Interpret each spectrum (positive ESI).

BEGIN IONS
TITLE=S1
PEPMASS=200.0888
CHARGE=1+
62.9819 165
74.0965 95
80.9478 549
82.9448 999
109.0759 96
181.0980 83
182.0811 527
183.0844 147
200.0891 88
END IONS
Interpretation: The ion is C7H15NNaO4+. This ion alone may not settle the call. Some main peaks are unassigned, so the spectrum may be mixed. RT 0.6 min.

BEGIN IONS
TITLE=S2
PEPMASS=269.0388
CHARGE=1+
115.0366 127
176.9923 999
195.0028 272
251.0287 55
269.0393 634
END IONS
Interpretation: Tentatively glycero-3-phospho-(1'-glycerol), O=P(O)(OCC(O)CO)OCC(O)CO (C6H15O8P, [M+Na]+). Estimated probability 0.51. RT 0.6 min.
Peak formulas, by exact mass: 115.0366 C3H8NaO3+ | 176.9923 C3H7NaO5P+ (C3H8O3 lost) | 195.0028 C3H9NaO6P+ (C3H6O2 lost) | 251.0287 C6H13NaO7P+ (H2O lost) | 269.0393 precursor
Chance of each structure for C6H15O8P [M+Na]+: glycero-3-phospho-(1'-glycerol), O=P(O)(OCC(O)CO)OCC(O)CO: 51% | bis(1,3-dihydroxypropan-2-yl) hydrogen phosphate, O=P(O)(OC(CO)CO)OC(CO)CO: 7% | O=P(O)(OCC(O)CO)OC(CO)CO: 4% | none of these: 38%

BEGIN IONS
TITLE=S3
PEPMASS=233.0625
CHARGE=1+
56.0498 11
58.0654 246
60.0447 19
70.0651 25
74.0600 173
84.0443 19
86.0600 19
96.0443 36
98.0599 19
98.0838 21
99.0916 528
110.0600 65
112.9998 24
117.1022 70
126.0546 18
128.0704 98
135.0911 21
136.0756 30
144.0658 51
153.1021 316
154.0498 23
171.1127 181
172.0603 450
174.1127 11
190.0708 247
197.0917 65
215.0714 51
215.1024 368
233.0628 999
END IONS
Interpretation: Best ion formula, uncertain: C7H14NaO7+. This ion alone may not settle the call. Some main peaks are unassigned, so the spectrum may be mixed. RT 0.7 min.

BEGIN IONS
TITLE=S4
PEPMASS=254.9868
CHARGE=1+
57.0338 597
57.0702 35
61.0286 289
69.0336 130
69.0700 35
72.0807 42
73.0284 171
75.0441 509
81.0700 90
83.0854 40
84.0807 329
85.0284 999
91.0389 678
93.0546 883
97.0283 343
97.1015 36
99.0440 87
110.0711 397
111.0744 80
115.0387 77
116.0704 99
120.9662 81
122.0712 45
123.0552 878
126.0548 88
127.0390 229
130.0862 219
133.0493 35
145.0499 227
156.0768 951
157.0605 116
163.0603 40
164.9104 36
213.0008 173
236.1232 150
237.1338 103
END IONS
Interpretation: Unknown. RT 0.7 min.

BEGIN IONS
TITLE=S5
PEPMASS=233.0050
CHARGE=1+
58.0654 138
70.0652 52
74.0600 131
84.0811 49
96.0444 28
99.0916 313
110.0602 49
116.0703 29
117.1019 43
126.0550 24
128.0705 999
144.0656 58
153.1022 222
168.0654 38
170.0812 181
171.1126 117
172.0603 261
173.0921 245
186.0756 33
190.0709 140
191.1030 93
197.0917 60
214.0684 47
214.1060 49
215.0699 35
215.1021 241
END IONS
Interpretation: Unknown. RT 0.7 min.

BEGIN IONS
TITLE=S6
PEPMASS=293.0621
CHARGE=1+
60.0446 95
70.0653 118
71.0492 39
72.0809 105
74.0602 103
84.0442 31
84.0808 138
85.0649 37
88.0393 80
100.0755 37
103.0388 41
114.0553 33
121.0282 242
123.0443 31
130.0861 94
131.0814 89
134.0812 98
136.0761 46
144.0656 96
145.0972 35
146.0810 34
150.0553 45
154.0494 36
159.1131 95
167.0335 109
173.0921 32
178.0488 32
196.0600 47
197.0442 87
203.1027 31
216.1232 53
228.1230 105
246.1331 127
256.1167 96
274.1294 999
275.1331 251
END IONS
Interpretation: By mass alone: 134.0812 C5H12NO3+, 131.0814 C5H11N2O2+, 88.0393 C3H6NO2+, 84.0808 C5H10N+, 74.0602 C3H8NO+, 72.0809 C4H10N+, 70.0653 C4H8N+, 60.0446 C2H6NO+. RT 0.7 min.

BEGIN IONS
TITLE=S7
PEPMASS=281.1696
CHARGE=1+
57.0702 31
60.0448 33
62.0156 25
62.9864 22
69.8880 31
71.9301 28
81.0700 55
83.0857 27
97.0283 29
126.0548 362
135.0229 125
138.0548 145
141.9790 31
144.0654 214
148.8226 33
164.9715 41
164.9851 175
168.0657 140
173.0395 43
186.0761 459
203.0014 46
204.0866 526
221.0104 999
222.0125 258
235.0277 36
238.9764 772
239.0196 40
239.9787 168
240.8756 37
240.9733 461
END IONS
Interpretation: Likely formula C11H21NO6 ([M+NH4]+, ion C11H25N2O6+). Some main peaks are unassigned, so the spectrum may be mixed. RT 1.4 min.

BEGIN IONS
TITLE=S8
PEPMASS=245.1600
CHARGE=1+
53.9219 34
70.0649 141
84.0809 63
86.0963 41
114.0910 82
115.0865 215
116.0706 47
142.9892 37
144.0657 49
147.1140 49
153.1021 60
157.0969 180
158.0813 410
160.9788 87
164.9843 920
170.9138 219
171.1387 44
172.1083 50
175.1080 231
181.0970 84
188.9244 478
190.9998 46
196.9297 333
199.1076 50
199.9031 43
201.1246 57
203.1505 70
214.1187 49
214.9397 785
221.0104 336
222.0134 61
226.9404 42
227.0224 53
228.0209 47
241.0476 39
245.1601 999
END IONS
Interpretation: Best ion formula, uncertain: C10H21N4O3+. This spectrum alone may not be enough to confirm it. RT 1.7 min.

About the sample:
Organism or sample type: Varecia variegata
Mass spectrometer: Q Exactive
Method: LC-MS/MS, Q Exactive, DDA
Extract: 50% methanol
Material: feces
Title: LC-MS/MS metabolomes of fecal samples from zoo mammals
